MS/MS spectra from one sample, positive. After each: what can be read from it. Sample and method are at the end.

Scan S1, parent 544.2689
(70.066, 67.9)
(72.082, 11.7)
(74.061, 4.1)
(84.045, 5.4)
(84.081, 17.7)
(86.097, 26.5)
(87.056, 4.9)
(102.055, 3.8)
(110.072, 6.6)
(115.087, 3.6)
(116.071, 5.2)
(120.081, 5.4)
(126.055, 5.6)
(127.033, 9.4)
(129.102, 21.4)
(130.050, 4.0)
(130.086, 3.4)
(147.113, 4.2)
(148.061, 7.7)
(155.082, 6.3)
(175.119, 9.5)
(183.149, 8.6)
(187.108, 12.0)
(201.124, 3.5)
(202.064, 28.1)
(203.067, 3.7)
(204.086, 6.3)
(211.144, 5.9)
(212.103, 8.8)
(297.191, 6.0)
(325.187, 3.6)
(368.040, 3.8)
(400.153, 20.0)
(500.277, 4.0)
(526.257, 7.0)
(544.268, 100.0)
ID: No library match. Formula candidates: C25H42N3O8S+, score 0.53. If right, neutral C25H41N3O8S, [M+H]+. Assuming C25H42N3O8S+: fragment formulas: 526.257 C25H40N3O7S+, 400.153 C17H26N3O6S+, 325.187 C14H29O8+, 297.191 C13H29O7+, 212.103 C9H14N3O3+, 211.144 C11H19N2O2+, 204.086 C8H14NO5+, 202.064 C7H12N3O2S+, 201.124 C9H17N2O3+, 187.108 C8H15N2O3+, 183.149 C10H19N2O+, 155.082 C7H11N2O2+, 148.061 C5H10NO4+, 147.113 C6H15N2O2+, 130.086 C6H12NO2+, 130.050 C5H8NO3+, 129.102 C6H13N2O+, 127.033 C5H7N2S+, 126.055 C6H8NO2+, 120.081 C8H10N+, 116.071 C5H10NO2+, 115.087 C5H11N2O+, 110.072 C5H8N3+, 102.055 C4H8NO2+, 87.056 C3H7N2O+, 86.097 C5H12N+, 84.081 C5H10N+, 84.045 C4H6NO+, 74.061 C3H8NO+, 72.082 C4H10N+, 70.066 C4H8N+. Observed at 1.0 min.

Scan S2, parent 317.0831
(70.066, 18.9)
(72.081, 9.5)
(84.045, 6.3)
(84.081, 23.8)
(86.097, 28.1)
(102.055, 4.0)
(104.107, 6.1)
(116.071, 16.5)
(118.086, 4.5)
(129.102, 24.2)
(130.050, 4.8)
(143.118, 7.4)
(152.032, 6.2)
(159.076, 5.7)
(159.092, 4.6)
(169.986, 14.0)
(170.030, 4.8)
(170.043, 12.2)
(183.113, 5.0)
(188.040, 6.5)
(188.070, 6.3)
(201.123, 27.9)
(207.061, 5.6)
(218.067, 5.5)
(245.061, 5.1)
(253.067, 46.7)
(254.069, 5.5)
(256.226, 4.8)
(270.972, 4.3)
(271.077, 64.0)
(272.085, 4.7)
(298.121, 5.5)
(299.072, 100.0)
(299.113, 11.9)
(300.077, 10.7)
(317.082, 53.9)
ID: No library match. Formula: undetermined. Low-mass fragments fit 116.071 C5H10NO2+, 104.107 C5H14NO+, 86.097 C5H12N+, 84.081 C5H10N+, 84.045 C4H6NO+, 72.081 C4H10N+, 70.066 C4H8N+. Observed at 0.9 min.

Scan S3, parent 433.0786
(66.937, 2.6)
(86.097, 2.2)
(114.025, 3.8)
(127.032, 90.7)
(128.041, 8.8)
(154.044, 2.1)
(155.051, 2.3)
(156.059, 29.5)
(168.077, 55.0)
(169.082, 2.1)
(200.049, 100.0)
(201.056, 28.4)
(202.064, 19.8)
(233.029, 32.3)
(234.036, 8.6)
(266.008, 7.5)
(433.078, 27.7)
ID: Likely formula C14H20N6O4S3 ([M+H]+, ion C14H21N6O4S3+). Observed at 0.9 min.
Assigned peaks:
- 433.078 precursor
- 234.036 C7H12N3O2S2+
- 202.064 C7H12N3O2S+
- 200.049 C7H10N3O2S+
- 168.077 C7H10N3O2+
- 156.059 C6H10N3S+
- 127.032 C5H7N2S+
Chance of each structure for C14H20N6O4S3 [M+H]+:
- Cn1cnc(SSSc2ncn(C)c2CC(N)C(=O)O)c1CC(N)C(=O)O (in silico) 0.19
- not listed 0.81

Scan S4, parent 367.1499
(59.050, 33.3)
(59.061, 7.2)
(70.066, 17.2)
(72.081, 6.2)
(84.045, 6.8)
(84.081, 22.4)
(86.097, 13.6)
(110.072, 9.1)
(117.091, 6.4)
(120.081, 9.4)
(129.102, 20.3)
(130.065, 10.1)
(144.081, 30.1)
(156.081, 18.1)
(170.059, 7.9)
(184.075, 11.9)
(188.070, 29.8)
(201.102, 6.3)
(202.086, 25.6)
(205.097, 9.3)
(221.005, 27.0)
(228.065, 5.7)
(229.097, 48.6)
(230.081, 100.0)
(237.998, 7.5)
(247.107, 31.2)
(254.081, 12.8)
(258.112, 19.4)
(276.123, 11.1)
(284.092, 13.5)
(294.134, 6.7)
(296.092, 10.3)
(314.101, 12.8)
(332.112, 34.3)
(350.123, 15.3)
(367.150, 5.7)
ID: Likely formula C17H22N2O7 ([M+H]+, ion C17H23N2O7+). Observed at 1.0 min.
Assigned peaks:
- 367.150 precursor
- 350.123 C17H20NO7+ loss of NH3
- 296.092 C17H14NO4+ loss of H9NO3
- 294.134 C15H20NO5+ loss of C2H3NO2
- 284.092 C16H14NO4+ loss of CH9NO3
- 276.123 C15H18NO4+ loss of C2H5NO3
- 258.112 C15H16NO3+
- 254.081 C15H12NO3+
- 247.107 C13H15N2O3+
- 230.081 C13H12NO3+
- 229.097 C13H13N2O2+
- 205.097 C11H13N2O2+
- 202.086 C12H12NO2+
- 201.102 C12H13N2O+
- 188.070 C11H10NO2+
- 184.075 C12H10NO+
- 156.081 C11H10N+
- 144.081 C10H10N+
- 130.065 C9H8N+
- 129.102 C6H13N2O+
- 120.081 C8H10N+
- 117.091 C6H13O2+
- 86.097 C5H12N+
- 84.081 C5H10N+
- 84.045 C4H6NO+
- 72.081 C4H10N+
- 70.066 C4H8N+
- 59.061 C2H7N2+
- 59.050 C3H7O+
Chance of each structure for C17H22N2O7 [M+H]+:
- Tryptophan 2-C-mannoside, NC(Cc1c(C2OC(CO)C(O)C(O)C2O)[nH]c2ccccc12)C(=O)O 0.16
- 1-beta-D-Glucopyranosyl-L-tryptophan, NC(Cc1cn(C2OC(CO)C(O)C(O)C2O)c2ccccc12)C(=O)O 0.08
- not listed 0.76

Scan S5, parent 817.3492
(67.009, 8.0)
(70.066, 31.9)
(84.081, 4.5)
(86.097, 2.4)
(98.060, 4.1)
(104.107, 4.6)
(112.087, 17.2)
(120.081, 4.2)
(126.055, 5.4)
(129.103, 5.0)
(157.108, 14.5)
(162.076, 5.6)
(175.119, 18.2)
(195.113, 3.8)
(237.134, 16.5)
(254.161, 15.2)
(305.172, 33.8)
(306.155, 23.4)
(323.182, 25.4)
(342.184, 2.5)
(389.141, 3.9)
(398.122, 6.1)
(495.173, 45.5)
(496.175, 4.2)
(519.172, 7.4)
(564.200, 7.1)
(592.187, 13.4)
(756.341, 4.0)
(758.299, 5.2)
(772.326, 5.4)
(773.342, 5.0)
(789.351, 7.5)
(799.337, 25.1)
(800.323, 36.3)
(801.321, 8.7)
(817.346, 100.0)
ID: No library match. Formula: undetermined. Precursor loses NH3 to 800.323. Low-mass fragments fit 129.103 C6H13N2O+, 126.055 C6H8NO2+, 120.081 C8H10N+, 112.087 C5H10N3+, 104.107 C5H14NO+, 98.060 C5H8NO+, 86.097 C5H12N+, 84.081 C5H10N+, 70.066 C4H8N+. Observed at 0.9 min.

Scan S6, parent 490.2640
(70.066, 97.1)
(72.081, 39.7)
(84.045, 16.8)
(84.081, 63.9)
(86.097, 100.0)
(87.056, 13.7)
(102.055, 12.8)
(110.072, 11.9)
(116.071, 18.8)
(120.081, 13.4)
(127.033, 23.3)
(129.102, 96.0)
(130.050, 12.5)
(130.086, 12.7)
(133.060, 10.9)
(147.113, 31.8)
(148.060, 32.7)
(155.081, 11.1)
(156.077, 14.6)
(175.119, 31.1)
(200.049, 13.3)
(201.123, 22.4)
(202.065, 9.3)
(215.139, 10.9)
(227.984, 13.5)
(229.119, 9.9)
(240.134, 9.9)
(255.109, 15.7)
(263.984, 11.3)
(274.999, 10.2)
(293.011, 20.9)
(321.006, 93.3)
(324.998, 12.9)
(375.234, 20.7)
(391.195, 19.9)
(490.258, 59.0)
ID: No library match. Formula: undetermined. Low-mass fragments fit 156.077 C6H10N3O2+, 147.113 C6H15N2O2+, 130.050 C5H8NO3+, 129.102 C6H13N2O+, 120.081 C8H10N+, 116.071 C5H10NO2+, 110.072 C5H8N3+, 102.055 C4H8NO2+, 87.056 C3H7N2O+, 86.097 C5H12N+, 84.081 C5H10N+, 84.045 C4H6NO+, 72.081 C4H10N+, 70.066 C4H8N+. Observed at 1.0 min.

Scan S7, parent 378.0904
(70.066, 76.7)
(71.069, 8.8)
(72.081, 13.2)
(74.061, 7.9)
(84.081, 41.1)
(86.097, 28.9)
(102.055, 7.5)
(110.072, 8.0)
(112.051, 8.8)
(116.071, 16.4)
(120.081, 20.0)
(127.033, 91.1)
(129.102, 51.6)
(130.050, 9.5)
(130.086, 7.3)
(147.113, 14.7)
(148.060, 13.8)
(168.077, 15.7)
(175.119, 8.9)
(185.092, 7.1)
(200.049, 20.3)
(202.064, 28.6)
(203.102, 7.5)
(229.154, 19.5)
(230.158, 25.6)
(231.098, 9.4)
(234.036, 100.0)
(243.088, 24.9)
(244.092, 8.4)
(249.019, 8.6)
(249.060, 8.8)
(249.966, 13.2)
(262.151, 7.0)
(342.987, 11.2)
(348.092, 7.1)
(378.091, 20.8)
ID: Likely formula C12H19N5O5S2 ([M+H]+, ion C12H20N5O5S2+). This scan alone may not settle the call. Observed at 0.9 min.
Assigned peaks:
- 378.091 precursor
- 234.036 C7H12N3O2S2+
- 231.098 C9H15N2O5+
- 202.064 C7H12N3O2S+
- 200.049 C7H10N3O2S+
- 185.092 C8H13N2O3+
- 175.119 C6H15N4O2+
- 168.077 C7H10N3O2+
- 148.060 C5H10NO4+
- 147.113 C6H15N2O2+
- 130.086 C6H12NO2+
- 130.050 C5H8NO3+
- 129.102 C6H13N2O+
- 127.033 C5H7N2S+
- 120.081 C8H10N+
- 116.071 C5H10NO2+
- 112.051 C4H6N3O+
- 110.072 C5H8N3+
- 102.055 C4H8NO2+
- 86.097 C5H12N+
- 84.081 C5H10N+
- 74.061 C3H8NO+
- 72.081 C4H10N+
- 70.066 C4H8N+
Chance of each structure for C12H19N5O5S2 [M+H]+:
- Cn1cnc(SSCC(N)C(=O)NCC(=O)O)c1CC(N)C(=O)O (in silico) 0.12
- not listed 0.88

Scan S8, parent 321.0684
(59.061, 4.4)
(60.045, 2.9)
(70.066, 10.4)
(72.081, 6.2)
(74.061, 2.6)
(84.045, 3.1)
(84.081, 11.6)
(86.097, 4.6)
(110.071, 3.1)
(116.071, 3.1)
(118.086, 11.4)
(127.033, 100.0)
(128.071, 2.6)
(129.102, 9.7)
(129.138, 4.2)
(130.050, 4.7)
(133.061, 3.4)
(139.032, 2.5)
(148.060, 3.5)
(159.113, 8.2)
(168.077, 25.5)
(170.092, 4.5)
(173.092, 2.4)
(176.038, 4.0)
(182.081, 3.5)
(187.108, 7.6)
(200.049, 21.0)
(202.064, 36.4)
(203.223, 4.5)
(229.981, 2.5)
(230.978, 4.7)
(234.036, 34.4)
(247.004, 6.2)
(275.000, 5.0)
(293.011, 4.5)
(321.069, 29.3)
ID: Likely formula C10H16N4O4S2 ([M+H]+, ion C10H17N4O4S2+). Observed at 1.0 min.
Assigned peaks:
- 321.069 precursor
- 234.036 C7H12N3O2S2+ loss of C3H5NO2
- 202.064 C7H12N3O2S+
- 200.049 C7H10N3O2S+
- 187.108 C8H15N2O3+
- 176.038 C6H10NO3S+
- 170.092 C7H12N3O2+
- 168.077 C7H10N3O2+
- 159.113 C7H15N2O2+
- 130.050 C5H8NO3+
- 129.138 C7H17N2+
- 129.102 C6H13N2O+
- 127.033 C5H7N2S+
- 118.086 C5H12NO2+
- 86.097 C5H12N+
- 84.081 C5H10N+
- 72.081 C4H10N+
- 70.066 C4H8N+
- 59.061 C2H7N2+
Chance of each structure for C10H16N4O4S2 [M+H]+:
- Cn1cnc(SSCC(N)C(=O)O)c1CC(N)C(=O)O (in silico) 0.21
- not listed 0.79

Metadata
Organism: Bathymodiolus azoricus
Instrument: Q Exactive
Preparation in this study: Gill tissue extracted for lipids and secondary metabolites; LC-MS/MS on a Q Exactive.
Study design: Gill tissue from different Bathymodiolus mussel species was extracted to profile lipids and secondary metabolites by LC-MS/MS. The design compares species, with several individuals per species.
Run details: material: gill tissue
Data set: Bathymodiolus comp
